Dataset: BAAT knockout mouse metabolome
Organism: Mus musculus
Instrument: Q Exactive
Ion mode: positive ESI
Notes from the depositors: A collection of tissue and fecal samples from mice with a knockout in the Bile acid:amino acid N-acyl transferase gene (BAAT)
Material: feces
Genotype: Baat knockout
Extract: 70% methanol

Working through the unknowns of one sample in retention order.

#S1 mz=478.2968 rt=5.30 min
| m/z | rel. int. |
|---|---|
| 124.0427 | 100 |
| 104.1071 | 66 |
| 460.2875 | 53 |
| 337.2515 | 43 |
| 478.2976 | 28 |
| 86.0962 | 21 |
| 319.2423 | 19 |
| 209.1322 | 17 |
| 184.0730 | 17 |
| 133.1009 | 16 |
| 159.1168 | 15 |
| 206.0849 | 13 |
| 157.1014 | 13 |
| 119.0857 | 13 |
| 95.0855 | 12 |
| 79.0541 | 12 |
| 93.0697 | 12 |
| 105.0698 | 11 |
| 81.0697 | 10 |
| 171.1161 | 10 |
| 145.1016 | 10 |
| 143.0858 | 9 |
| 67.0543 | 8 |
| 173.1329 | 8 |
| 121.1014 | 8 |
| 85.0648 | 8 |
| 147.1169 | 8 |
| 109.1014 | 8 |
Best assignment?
Tentative composition C27H44NO4S+. This scan alone may not settle the call. Confidence 0.78.
Annotated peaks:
  67.0543 = C5H7+
  79.0541 = C6H7+
  81.0697 = C6H9+
  85.0648 = C5H9O+
  86.0962 = C5H12N+
  93.0697 = C7H9+
  95.0855 = C7H11+
  104.1071 = C5H14NO+
  105.0698 = C8H9+
  109.1014 = C8H13+
  119.0857 = C9H11+
  121.1014 = C9H13+
  124.0427 = C3H10NO2S+
  133.1009 = C10H13+
  143.0858 = C11H11+
  145.1016 = C11H13+
  147.1169 = C11H15+
  157.1014 = C12H13+
  159.1168 = C12H15+
  171.1161 = C13H15+
  173.1329 = C13H17+
  184.0730 = C9H12O4+•
  206.0849 = C8H16NO3S+
  209.1322 = C16H17+
  319.2423 = C24H31+ (C3H13NO4S lost)
  337.2515 = C24H33O+ (C3H11NO3S lost)
  460.2875 = C27H42NO3S+ (H2O lost)
  478.2976 = C27H44NO4S+ (precursor)

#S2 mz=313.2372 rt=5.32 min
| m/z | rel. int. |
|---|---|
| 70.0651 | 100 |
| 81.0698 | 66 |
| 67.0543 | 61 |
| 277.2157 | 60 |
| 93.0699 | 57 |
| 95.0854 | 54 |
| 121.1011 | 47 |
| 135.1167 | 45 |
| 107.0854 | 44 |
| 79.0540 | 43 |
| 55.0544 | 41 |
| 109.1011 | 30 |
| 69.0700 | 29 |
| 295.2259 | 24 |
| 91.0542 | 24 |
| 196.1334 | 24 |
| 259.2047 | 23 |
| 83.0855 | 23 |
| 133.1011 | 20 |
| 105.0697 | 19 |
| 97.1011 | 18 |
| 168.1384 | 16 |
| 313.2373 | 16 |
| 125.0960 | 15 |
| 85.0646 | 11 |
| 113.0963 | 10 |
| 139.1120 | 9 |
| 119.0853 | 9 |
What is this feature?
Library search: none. No formula scored well. Neutral losses: H2O to 295.2259, 2 H2O to 277.2157, 3 H2O to 259.2047. Fragments with one fitting formula: 139.1120 C9H15O+, 135.1167 C10H15+, 125.0960 C8H13O+, 121.1011 C9H13+, 113.0963 C7H13O+, 109.1011 C8H13+, 107.0854 C8H11+, 105.0697 C8H9+, 97.1011 C7H13+, 95.0854 C7H11+, 93.0699 C7H9+, 91.0542 C7H7+, 85.0646 C5H9O+, 83.0855 C6H11+, 81.0698 C6H9+, 79.0540 C6H7+, 70.0651 C4H8N+, 69.0700 C5H9+, 67.0543 C5H7+, 55.0544 C4H7+.

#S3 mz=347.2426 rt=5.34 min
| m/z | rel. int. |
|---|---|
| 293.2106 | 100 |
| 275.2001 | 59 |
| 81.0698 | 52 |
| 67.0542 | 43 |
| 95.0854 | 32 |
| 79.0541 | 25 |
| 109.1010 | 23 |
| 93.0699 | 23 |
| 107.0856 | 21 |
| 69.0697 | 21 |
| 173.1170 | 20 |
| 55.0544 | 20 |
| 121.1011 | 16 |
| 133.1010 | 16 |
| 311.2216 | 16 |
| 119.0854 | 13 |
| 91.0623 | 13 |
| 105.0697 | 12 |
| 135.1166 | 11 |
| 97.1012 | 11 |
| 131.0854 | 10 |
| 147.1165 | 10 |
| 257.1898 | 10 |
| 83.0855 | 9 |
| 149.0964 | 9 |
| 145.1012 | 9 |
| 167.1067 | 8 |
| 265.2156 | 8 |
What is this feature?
Ion C18H35O6+, likely [M+H]+ of C18H34O6; structure open. Class: Fatty Acyls. Confidence 0.99.
Possible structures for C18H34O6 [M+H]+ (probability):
  Phloionic acid, O=C(O)CCCCCCCC(O)C(O)CCCCCCCC(=O)O, p=0.30
  13-(2,3-dihydroxycyclopentyl)-6,7-dihydroxytridecanoic acid, O=C(O)CCCCC(O)C(O)CCCCCCC1CCC(O)C1O, p=0.04
  none of these, p=0.66
Annotated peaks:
  55.0544 = C4H7+
  67.0542 = C5H7+
  69.0697 = C5H9+
  79.0541 = C6H7+
  81.0698 = C6H9+
  83.0855 = C6H11+
  93.0699 = C7H9+
  95.0854 = C7H11+
  97.1012 = C7H13+
  105.0697 = C8H9+
  107.0856 = C8H11+
  109.1010 = C8H13+
  119.0854 = C9H11+
  121.1011 = C9H13+
  131.0854 = C10H11+
  133.1010 = C10H13+
  135.1166 = C10H15+
  145.1012 = C11H13+
  147.1165 = C11H15+
  149.0964 = C10H13O+ (C8H22O5 lost)
  167.1067 = C10H15O2+ (C8H20O4 lost)
  173.1170 = C9H17O3+ (C9H18O3 lost)
  257.1898 = C18H25O+ (H10O5 lost)
  265.2156 = C17H29O2+ (CH6O4 lost)
  275.2001 = C18H27O2+ (H8O4 lost)
  293.2106 = C18H29O3+ (3 H2O lost)
  311.2216 = C18H31O4+ (2 H2O lost)

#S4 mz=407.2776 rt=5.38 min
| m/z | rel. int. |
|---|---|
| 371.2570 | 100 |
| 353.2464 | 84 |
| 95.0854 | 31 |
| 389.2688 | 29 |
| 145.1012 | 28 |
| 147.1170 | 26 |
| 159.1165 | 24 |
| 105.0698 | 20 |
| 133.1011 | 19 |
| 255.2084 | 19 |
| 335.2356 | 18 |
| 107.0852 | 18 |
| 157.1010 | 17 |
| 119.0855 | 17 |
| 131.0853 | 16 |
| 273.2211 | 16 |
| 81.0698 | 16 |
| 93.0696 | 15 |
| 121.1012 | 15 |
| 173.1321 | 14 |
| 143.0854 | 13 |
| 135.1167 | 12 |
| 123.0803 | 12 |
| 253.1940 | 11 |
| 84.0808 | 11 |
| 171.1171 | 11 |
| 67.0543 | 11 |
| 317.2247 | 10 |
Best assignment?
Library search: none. No formula scored well. Neutral losses: 2 H2O to 371.2570, 3 H2O to 353.2464. Fragments with one fitting formula: 173.1321 C13H17+, 171.1171 C13H15+, 159.1165 C12H15+, 157.1010 C12H13+, 147.1170 C11H15+, 145.1012 C11H13+, 143.0854 C11H11+, 135.1167 C10H15+, 133.1011 C10H13+, 131.0853 C10H11+, 123.0803 C8H11O+, 121.1012 C9H13+, 119.0855 C9H11+, 107.0852 C8H11+, 105.0698 C8H9+, 95.0854 C7H11+, 93.0696 C7H9+, 84.0808 C5H10N+, 81.0698 C6H9+, 67.0543 C5H7+.

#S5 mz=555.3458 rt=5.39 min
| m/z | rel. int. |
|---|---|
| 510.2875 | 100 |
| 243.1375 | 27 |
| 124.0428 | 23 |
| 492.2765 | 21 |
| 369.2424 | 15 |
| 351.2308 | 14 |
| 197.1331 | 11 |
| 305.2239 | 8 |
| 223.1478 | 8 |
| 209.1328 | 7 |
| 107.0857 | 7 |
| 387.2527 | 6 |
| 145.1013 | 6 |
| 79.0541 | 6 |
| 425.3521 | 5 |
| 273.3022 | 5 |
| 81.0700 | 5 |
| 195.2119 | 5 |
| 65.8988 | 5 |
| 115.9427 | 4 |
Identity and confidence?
Tentative composition C29H51N2O6S+. This ion alone may not settle the call. Confidence 0.70.
Annotated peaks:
  79.0541 = C6H7+
  81.0700 = C6H9+
  107.0857 = C8H11+
  124.0428 = C3H10NO2S+
  145.1013 = C11H13+
  197.1331 = C15H17+
  209.1328 = C16H17+
  243.1375 = C16H19O2+
  351.2308 = C16H35N2O4S+
  369.2424 = C16H37N2O5S+ (C13H14O lost)
  387.2527 = C24H35O4+ (C5H16N2O2S lost)
  425.3521 = C28H45N2O+ (CH6O5S lost)
  492.2765 = C27H42NO5S+ (C2H9NO lost)
  510.2875 = C27H44NO6S+ (C2H7N lost)

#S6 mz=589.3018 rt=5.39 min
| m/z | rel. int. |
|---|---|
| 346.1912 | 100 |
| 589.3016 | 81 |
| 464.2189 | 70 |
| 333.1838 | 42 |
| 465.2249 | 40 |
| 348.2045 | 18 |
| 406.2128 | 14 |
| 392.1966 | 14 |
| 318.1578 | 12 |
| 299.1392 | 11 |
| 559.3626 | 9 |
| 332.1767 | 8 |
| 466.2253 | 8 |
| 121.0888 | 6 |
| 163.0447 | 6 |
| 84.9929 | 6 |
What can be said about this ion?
Ion C33H41N4O6+, likely [M+H]+ of C33H40N4O6; structure open. Class: Tetrapyrroles and derivatives. Confidence 0.84.
Possible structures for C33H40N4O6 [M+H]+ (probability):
  CC=C1C(=CC2=NC(=Cc3[nH]c(CC4NC(=O)C(CC)=C4C)c(C)c3CCC(=O)O)C(CCC(=O)O)=C2C)NC(=O)C1C (in silico), p=0.10
  none of these, p=0.90
Annotated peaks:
  84.9929 = C3HO3+
  299.1392 = C17H19N2O3+
  318.1578 = C17H22N2O4+•
  333.1838 = C23H25O2+
  346.1912 = C22H24N3O+
  348.2045 = C19H28N2O4+•
  392.1966 = C23H26N3O3+ (C10H15NO3 lost)
  406.2128 = C24H28N3O3+ (C9H13NO3 lost)
  465.2249 = C26H31N3O5+•
  589.3016 = C33H41N4O6+ (precursor)

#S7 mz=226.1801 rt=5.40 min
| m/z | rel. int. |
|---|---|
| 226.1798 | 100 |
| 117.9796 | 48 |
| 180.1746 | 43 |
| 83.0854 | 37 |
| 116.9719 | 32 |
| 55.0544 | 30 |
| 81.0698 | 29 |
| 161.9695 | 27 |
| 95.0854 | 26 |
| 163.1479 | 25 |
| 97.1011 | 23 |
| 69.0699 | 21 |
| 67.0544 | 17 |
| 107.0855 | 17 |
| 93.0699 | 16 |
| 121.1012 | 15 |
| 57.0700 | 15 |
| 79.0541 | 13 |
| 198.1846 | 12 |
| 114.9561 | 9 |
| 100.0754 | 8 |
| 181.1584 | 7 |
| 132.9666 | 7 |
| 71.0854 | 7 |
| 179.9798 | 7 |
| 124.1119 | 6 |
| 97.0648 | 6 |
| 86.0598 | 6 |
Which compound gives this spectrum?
Tentative composition C13H24NO2+. Confidence 0.81.
Possible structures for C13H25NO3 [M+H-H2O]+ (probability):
  13-amino-13-oxotridecanoic acid, NC(=O)CCCCCCCCCCCC(=O)O (in silico), p=0.11
  none of these, p=0.89
Annotated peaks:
  55.0544 = C4H7+ (C9H17NO2 lost)
  57.0700 = C4H9+ (C9H15NO2 lost)
  67.0544 = C5H7+ (C8H17NO2 lost)
  69.0699 = C5H9+ (C8H15NO2 lost)
  71.0854 = C5H11+ (C8H13NO2 lost)
  79.0541 = C6H7+ (C7H17NO2 lost)
  81.0698 = C6H9+ (C7H15NO2 lost)
  83.0854 = C6H11+ (C7H13NO2 lost)
  86.0598 = C4H8NO+ (C9H16O lost)
  93.0699 = C7H9+ (C6H15NO2 lost)
  95.0854 = C7H11+ (C6H13NO2 lost)
  97.0648 = C6H9O+ (C7H15NO lost)
  97.1011 = C7H13+ (C6H11NO2 lost)
  100.0754 = C5H10NO+ (C8H14O lost)
  107.0855 = C8H11+ (C5H13NO2 lost)
  121.1012 = C9H13+ (C4H11NO2 lost)
  124.1119 = C8H14N+ (C5H10O2 lost)
  163.1479 = C12H19+ (CH5NO2 lost)
  180.1746 = C12H22N+ (CH2O2 lost)
  181.1584 = C12H21O+ (CH3NO lost)
  198.1846 = C12H24NO+ (CO lost)
  226.1798 = C13H24NO2+ (precursor)

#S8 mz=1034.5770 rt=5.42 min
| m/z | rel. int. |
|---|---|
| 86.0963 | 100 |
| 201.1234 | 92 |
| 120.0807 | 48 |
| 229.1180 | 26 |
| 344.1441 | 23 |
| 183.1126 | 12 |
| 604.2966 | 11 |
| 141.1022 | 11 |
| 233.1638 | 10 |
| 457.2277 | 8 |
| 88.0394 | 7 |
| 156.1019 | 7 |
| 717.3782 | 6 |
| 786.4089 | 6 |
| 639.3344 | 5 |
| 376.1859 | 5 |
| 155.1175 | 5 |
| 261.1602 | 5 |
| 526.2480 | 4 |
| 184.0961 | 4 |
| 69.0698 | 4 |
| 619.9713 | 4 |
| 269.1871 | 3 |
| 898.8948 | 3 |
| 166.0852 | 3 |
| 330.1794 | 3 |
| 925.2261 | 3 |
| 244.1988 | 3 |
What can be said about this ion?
Tentative composition C49H80N9O15+. Confidence 0.59.
Annotated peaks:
  86.0963 = C5H12N+
  88.0394 = C3H6NO2+
  120.0807 = C8H10N+
  141.1022 = C7H13N2O+
  155.1175 = C8H15N2O+
  156.1019 = C8H14NO2+
  183.1126 = C9H15N2O2+
  184.0961 = C9H14NO3+
  201.1234 = C9H17N2O3+
  229.1180 = C10H17N2O4+
  233.1638 = C14H21N2O+
  261.1602 = C15H21N2O2+
  376.1859 = C19H26N3O5+

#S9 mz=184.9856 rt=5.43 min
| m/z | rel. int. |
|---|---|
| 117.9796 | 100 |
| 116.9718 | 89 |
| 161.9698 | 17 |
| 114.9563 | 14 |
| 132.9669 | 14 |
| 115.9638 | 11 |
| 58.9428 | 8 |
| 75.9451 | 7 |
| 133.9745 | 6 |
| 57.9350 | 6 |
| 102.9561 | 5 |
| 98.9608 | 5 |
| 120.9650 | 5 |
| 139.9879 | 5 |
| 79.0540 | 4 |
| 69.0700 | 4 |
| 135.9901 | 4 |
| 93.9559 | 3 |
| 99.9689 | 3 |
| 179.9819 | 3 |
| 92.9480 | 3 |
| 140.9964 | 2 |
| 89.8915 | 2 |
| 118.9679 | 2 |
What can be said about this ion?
Reads as inorganic or metal-containing ion. Confidence 0.80.

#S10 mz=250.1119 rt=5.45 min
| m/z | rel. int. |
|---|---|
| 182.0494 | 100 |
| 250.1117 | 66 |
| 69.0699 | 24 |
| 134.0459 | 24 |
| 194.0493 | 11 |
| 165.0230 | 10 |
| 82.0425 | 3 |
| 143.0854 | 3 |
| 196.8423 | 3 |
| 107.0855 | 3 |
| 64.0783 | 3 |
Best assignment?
[M+H]+ of C11H15N5S; best candidate, uncertain: N-(3-methylbut-2-enyl)-2-methylsulfanyl-7H-purin-6-amine, CSc1nc(NCC=C(C)C)c2[nH]cnc2n1. Confidence 0.61.
Possible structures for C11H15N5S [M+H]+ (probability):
  N-(3-methylbut-2-enyl)-2-methylsulfanyl-7H-purin-6-amine, CSc1nc(NCC=C(C)C)c2[nH]cnc2n1, p=0.61
  none of these, p=0.39
Annotated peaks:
  69.0699 = C5H9+ (C6H7N5S lost)
  134.0459 = C5H4N5+ (C6H12S lost)
  165.0230 = C6H5N4S+ (C5H11N lost)
  182.0494 = C6H8N5S+ (C5H8 lost)
  194.0493 = C7H8N5S+ (C4H8 lost)
  250.1117 = C11H16N5S+ (precursor)

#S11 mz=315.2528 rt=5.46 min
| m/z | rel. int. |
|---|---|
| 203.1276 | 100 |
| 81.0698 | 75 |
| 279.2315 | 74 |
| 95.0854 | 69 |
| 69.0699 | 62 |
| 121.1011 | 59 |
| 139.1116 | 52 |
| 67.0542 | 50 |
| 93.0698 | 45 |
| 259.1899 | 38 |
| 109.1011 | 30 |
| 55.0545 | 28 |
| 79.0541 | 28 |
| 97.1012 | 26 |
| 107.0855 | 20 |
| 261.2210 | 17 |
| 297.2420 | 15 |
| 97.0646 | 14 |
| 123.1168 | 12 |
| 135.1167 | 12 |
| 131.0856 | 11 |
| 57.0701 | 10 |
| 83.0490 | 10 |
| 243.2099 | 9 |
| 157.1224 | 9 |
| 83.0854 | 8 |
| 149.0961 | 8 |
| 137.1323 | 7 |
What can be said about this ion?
A weak lead: FA 18:1;O2, C18H34O4, [M+H]+. Confidence 0.55.
Annotated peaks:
  55.0545 = C4H7+
  57.0701 = C4H9+
  67.0542 = C5H7+
  69.0699 = C5H9+
  79.0541 = C6H7+
  81.0698 = C6H9+
  83.0490 = C5H7O+
  83.0854 = C6H11+
  93.0698 = C7H9+
  95.0854 = C7H11+
  97.0646 = C6H9O+
  97.1012 = C7H13+
  107.0855 = C8H11+
  109.1011 = C8H13+
  121.1011 = C9H13+ (C9H22O4 lost)
  123.1168 = C9H15+ (C9H20O4 lost)
  131.0856 = C10H11+ (C8H24O4 lost)
  135.1167 = C10H15+ (C8H20O4 lost)
  137.1323 = C10H17+ (C8H18O4 lost)
  139.1116 = C9H15O+ (C9H20O3 lost)
  149.0961 = C10H13O+ (C8H22O3 lost)
  157.1224 = C9H17O2+ (C9H18O2 lost)
  203.1276 = C10H19O4+ (C8H16 lost)
  243.2099 = C18H27+ (H8O4 lost)
  259.1899 = C14H27O4+ (C4H8 lost)
  261.2210 = C18H29O+ (3 H2O lost)
  279.2315 = C18H31O2+ (2 H2O lost)
  297.2420 = C18H33O3+ (H2O lost)

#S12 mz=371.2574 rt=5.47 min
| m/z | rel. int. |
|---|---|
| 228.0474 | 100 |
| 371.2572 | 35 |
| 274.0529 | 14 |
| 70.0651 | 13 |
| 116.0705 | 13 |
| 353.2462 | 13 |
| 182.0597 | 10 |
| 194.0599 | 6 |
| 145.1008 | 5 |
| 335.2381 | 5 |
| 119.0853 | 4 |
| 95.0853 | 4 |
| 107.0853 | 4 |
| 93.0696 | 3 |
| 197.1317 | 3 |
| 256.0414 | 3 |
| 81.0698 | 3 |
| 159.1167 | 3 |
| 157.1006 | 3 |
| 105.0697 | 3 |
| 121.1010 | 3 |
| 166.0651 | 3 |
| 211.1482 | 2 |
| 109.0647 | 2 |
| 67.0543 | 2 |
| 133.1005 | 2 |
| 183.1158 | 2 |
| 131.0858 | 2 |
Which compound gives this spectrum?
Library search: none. No formula scored well. Neutral losses: H2O to 353.2462. Fragments with one fitting formula: 145.1008 C11H13+, 116.0705 C5H10NO2+, 70.0651 C4H8N+.

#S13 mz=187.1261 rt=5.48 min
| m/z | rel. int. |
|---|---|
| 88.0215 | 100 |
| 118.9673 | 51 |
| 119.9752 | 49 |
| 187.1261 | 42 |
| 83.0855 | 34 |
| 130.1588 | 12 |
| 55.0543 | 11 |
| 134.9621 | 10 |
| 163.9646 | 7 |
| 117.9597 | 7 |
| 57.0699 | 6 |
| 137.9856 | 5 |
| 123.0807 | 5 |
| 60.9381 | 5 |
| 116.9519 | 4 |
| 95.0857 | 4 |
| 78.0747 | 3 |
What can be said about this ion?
Likely 3-cyclohexyl-1,1-dimethylthiourea, CN(C)C(=S)NC1CCCCC1 (C9H18N2S, [M+H]+). Class: Thioureas. Confidence 0.73.
Possible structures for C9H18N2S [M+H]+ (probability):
  3-cyclohexyl-1,1-dimethylthiourea, CN(C)C(=S)NC1CCCCC1, p=0.73
  none of these, p=0.27
Annotated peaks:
  55.0543 = C4H7+ (C5H12N2S lost)
  57.0699 = C4H9+ (C5H10N2S lost)
  83.0855 = C6H11+ (piece *C1CCCCC1)
  88.0215 = C3H6NS+ (C6H13N lost)
  187.1261 = C9H19N2S+ (precursor)

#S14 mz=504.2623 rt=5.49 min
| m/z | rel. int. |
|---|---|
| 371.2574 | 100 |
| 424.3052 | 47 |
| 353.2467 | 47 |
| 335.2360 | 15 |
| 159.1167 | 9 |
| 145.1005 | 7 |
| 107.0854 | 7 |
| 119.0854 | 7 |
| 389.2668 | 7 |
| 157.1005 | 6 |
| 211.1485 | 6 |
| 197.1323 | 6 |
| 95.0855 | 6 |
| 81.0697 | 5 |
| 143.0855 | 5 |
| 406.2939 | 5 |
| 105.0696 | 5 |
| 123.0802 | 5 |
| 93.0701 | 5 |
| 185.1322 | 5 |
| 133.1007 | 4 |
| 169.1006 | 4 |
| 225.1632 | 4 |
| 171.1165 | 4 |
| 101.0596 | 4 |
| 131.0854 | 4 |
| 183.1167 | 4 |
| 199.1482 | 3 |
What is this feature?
Composition C24H42NO8S+; not identified further.

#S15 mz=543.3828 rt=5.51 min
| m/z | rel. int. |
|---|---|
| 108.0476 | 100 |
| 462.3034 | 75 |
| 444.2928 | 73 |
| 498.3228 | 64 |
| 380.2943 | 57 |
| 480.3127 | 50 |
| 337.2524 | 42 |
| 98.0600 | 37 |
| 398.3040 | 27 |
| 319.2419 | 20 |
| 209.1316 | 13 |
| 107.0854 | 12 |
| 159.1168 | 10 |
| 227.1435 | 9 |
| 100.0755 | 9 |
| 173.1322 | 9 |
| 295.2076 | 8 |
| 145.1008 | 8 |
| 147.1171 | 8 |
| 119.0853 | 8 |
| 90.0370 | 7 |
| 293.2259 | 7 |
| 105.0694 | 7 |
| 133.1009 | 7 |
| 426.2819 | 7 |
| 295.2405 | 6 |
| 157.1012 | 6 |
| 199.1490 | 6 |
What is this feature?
Ion C29H55N2O5S+, likely [M+NH4]+ of C29H51NO5S; structure open. Class: Steroids and steroid derivatives. Confidence 0.70.
Annotated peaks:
  90.0370 = C3H8NS+
  98.0600 = C5H8NO+
  100.0755 = C5H10NO+
  105.0694 = C8H9+
  107.0854 = C8H11+
  108.0476 = C3H10NOS+
  119.0853 = C9H11+
  133.1009 = C10H13+
  145.1008 = C11H13+
  147.1171 = C11H15+
  157.1012 = C12H13+
  159.1168 = C12H15+
  173.1322 = C13H17+
  227.1435 = C16H19O+
  319.2419 = C16H35N2O2S+
  337.2524 = C16H37N2O3S+
  380.2943 = C26H38NO+ (C3H17NO4S lost)
  398.3040 = C26H40NO2+ (C3H15NO3S lost)
  426.2819 = C27H40NOS+ (C2H15NO4 lost)
  444.2928 = C27H42NO2S+ (C2H13NO3 lost)
  462.3034 = C27H44NO3S+ (C2H11NO2 lost)
  480.3127 = C27H46NO4S+ (C2H9NO lost)
  498.3228 = C27H48NO5S+ (C2H7N lost)

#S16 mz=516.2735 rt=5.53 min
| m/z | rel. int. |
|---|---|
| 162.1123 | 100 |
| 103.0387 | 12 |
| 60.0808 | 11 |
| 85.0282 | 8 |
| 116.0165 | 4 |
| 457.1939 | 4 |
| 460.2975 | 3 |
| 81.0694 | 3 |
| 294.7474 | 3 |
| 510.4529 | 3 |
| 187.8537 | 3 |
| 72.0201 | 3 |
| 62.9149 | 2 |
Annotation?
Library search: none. Tentative formulas, best first: C32H38NO5+ (score 0.47, explains 65%); C24H42N3O7S+ (score 0.35, explains 71%). Fragments with one fitting formula: 162.1123 C7H16NO3+, 103.0387 C4H7O3+, 85.0282 C4H5O2+, 60.0808 C3H10N+.

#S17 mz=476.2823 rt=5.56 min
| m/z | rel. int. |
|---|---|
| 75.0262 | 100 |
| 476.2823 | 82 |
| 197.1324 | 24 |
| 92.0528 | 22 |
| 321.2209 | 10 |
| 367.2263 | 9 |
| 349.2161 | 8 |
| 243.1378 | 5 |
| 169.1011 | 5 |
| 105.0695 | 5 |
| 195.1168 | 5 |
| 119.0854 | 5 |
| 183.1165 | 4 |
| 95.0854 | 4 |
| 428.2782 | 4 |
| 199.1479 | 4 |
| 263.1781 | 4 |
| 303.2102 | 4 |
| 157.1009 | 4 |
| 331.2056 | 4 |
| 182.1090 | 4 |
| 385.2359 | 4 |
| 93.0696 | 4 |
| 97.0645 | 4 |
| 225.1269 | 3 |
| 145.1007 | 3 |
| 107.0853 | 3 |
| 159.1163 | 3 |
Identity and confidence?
Ion C27H42NO4S+, likely [M+H]+ of C27H41NO4S; structure open. Class: Steroids and steroid derivatives. Confidence 0.89.
Possible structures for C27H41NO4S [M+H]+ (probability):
  CSCCNC(=O)CCC(C)C1CCC2C3CC(=O)C4CC(=O)CCC4(C)C3CC(=O)C12C (in silico), p=0.17
  CSCCNC(=O)CCC(C)C1CCC2C3C(=O)CC4CC(=O)CCC4(C)C3CC(=O)C12C (in silico), p=0.06
  none of these, p=0.77
Annotated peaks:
  75.0262 = C3H7S+
  92.0528 = C3H10NS+
  95.0854 = C7H11+
  105.0695 = C8H9+
  119.0854 = C9H11+
  157.1009 = C12H13+
  169.1011 = C13H13+
  183.1165 = C14H15+
  195.1168 = C15H15+
  197.1324 = C15H17+
  199.1479 = C15H19+
  243.1378 = C16H19O2+
  321.2209 = C23H29O+ (C4H13NO3S lost)
  349.2161 = C24H29O2+ (C3H13NO2S lost)
  367.2263 = C24H31O3+ (C3H11NOS lost)
  428.2782 = C26H38NO4+ (CH4S lost)
  476.2823 = C27H42NO4S+ (precursor)

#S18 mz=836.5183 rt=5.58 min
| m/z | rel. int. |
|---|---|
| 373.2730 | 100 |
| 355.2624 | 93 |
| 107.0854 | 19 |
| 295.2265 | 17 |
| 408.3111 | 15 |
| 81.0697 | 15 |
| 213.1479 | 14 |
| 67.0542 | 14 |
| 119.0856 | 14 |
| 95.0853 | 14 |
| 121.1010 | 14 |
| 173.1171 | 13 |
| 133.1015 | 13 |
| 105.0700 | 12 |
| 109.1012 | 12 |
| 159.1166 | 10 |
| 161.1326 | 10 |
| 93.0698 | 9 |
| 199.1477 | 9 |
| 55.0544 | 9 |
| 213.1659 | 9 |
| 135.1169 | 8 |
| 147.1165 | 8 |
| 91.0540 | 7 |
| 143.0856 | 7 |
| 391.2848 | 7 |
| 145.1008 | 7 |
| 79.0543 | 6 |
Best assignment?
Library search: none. No formula scored well. Fragments with one fitting formula: 173.1171 C9H17O3+, 161.1326 C12H17+, 159.1166 C12H15+, 147.1165 C11H15+, 145.1008 C11H13+, 143.0856 C11H11+, 135.1169 C10H15+, 133.1015 C10H13+, 121.1010 C9H13+, 119.0856 C9H11+, 109.1012 C8H13+, 107.0854 C8H11+, 105.0700 C8H9+, 95.0853 C7H11+, 93.0698 C7H9+, 91.0540 C7H7+, 81.0697 C6H9+, 79.0543 C6H7+, 67.0542 C5H7+, 55.0544 C4H7+.

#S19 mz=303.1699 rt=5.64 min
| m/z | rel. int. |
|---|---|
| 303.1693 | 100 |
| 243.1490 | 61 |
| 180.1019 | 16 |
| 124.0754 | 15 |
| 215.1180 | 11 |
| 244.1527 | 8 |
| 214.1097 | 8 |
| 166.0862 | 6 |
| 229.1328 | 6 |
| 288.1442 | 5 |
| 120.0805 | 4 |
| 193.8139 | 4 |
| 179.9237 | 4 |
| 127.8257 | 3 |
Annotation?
Tentatively CCC1=C(C)C(=O)NC1=Cc1[nH]c(C)c(CCC(=O)O)c1C or a related isomer (C17H22N2O3, [M+H]+). Class: Tetrapyrroles and derivatives. Confidence 0.51.
Possible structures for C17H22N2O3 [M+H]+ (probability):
  CCC1=C(C)C(=O)NC1=Cc1[nH]c(C)c(CCC(=O)O)c1C, p=0.29
  CCC1=C(CC)C(=Cc2[nH]cc(CCC(=O)O)c2C)NC1=O, p=0.05
  CCC1=C(C)C(=O)NC1=Cc1cc(C)c(CCCC(=O)O)[nH]1, p=0.04
  none of these, p=0.62
Annotated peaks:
  120.0805 = C8H10N+ (C9H13NO3 lost)
  124.0754 = C7H10NO+ (C10H13NO2 lost)
  166.0862 = C9H12NO2+ (C8H11NO lost)
  180.1019 = C10H14NO2+ (C7H9NO lost)
  214.1097 = C13H14N2O+•
  215.1180 = C13H15N2O+ (C4H8O2 lost)
  229.1328 = C14H17N2O+ (C3H6O2 lost)
  243.1490 = C15H19N2O+ (C2H4O2 lost)
  303.1693 = C17H23N2O3+ (precursor)
